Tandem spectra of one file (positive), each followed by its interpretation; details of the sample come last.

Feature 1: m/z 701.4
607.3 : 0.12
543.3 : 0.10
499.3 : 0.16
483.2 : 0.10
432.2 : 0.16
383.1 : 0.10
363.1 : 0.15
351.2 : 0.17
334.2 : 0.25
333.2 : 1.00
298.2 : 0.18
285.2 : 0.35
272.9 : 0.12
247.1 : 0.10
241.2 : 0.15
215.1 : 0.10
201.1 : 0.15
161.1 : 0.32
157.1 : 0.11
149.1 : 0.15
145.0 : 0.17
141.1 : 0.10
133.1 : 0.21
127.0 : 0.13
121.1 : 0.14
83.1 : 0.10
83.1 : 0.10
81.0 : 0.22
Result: Ion formula C40H61O10+; adduct and structure open. This scan alone may not settle the call. Retention time: 2.7 min.

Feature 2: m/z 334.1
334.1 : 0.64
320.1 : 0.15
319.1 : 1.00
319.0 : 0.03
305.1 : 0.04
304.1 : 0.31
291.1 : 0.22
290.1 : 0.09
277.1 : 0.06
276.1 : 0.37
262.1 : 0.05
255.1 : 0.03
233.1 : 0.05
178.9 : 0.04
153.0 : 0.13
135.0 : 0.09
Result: Ion formula probably C20H16NO4+. Retention time: 2.6 min.

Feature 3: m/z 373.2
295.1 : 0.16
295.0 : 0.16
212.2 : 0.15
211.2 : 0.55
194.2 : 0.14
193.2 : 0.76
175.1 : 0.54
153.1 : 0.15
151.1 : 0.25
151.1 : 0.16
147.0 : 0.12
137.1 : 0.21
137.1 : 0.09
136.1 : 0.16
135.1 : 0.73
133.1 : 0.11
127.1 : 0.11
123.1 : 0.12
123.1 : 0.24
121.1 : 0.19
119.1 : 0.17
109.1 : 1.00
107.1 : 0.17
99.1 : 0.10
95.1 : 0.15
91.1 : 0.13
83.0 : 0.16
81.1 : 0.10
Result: Likely formula C19H32O7 ([M+H]+, ion C19H33O7+). Class: Fatty Acyls. Retention time: 2.4 min.
Chance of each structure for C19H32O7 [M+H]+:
  12% CC1=CC(=O)CC(C)(C)C1CCC(C)OC1OC(CO)C(O)C(O)C1O
  88% none of these

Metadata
Acquired on: Maxis II HD Bruker q-TOF
This injection: run type: standard
Data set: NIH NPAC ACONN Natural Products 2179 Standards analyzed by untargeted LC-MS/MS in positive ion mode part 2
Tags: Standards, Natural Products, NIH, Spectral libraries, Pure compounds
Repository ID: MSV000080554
